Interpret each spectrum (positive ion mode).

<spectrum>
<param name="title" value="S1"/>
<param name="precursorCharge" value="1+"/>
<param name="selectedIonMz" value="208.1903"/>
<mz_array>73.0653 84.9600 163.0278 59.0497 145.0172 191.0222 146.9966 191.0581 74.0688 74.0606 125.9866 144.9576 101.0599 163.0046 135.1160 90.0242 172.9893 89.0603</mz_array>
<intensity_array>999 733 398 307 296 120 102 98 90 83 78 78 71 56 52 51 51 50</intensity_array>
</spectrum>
Best ion formula, uncertain: C10H26NO3+. This scan alone may not settle the call. Much of the strong signal is not assigned to this ion. It comes off at 1.0 min.

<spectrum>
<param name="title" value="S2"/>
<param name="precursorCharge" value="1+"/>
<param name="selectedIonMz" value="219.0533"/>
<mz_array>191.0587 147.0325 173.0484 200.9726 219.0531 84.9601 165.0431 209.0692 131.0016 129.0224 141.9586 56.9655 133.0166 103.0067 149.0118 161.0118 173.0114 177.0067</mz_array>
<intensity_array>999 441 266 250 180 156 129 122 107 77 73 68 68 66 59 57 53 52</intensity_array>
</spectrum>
Likely calcium adduct ion: CaC8H14NO2Na+. It comes off at 1.0 min.

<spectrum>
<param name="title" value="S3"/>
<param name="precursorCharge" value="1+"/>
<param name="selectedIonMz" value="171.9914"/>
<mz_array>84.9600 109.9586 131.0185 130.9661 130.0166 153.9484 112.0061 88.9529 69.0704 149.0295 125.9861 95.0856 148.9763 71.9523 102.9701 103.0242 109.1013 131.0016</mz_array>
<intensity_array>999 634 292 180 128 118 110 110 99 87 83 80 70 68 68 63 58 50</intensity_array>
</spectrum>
Unknown. It comes off at 1.0 min.

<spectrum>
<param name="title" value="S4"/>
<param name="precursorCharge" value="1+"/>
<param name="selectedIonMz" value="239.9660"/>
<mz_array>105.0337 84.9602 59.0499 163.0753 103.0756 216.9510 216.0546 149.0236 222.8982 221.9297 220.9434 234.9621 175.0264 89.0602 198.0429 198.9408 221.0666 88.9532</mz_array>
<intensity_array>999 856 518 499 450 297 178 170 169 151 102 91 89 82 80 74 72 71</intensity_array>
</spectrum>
Reads as inorganic or metal-containing ion. This scan alone may not settle the call. It comes off at 1.0 min.

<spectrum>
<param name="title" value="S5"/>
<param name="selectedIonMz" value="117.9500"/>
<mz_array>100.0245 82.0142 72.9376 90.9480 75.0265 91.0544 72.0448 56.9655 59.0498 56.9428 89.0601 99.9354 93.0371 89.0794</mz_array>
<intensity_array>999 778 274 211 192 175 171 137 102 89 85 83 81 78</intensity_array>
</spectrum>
No annotation. It comes off at 1.0 min.

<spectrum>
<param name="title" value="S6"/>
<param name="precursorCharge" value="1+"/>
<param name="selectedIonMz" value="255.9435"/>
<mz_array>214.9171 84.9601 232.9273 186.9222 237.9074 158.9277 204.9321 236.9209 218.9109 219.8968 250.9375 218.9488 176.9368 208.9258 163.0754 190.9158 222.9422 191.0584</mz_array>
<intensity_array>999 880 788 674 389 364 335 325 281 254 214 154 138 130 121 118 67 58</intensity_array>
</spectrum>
Reads as inorganic or metal-containing ion. It comes off at 1.0 min.

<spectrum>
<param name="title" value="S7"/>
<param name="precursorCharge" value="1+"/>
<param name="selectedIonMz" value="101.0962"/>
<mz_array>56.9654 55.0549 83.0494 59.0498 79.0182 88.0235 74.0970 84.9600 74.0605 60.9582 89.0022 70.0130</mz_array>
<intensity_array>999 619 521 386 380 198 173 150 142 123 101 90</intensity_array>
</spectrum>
Best ion formula, uncertain: C6H13O+. This scan alone may not settle the call. Much of the strong signal is not assigned to this ion. It comes off at 1.0 min.

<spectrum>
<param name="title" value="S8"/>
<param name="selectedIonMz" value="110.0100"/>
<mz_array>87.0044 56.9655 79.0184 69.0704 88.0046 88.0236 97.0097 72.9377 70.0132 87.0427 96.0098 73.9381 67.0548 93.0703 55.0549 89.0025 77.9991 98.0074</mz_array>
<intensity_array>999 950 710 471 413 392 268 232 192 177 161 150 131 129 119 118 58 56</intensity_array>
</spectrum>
No annotation. It comes off at 1.0 min.

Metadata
Organisms in the study include: Bacteria, Fungi
Mass spectrometer: Q Exactive Plus
Preparation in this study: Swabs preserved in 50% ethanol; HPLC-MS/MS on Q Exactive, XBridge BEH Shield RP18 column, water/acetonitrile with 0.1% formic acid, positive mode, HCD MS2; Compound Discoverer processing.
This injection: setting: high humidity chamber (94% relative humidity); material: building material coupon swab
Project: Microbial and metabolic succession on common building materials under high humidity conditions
